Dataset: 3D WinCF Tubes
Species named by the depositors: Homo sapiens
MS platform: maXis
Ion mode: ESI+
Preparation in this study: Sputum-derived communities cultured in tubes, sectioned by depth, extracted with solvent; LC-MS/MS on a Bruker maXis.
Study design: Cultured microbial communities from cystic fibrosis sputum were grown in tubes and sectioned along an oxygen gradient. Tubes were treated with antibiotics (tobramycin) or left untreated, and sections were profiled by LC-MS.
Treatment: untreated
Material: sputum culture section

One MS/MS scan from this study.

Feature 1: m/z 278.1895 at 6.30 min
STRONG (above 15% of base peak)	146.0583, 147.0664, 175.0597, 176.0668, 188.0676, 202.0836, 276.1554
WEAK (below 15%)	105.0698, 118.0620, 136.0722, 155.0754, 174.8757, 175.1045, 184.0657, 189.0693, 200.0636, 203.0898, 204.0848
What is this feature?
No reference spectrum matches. Formula: undetermined. Fragments with one fitting formula: 105.0698 C8H9+.
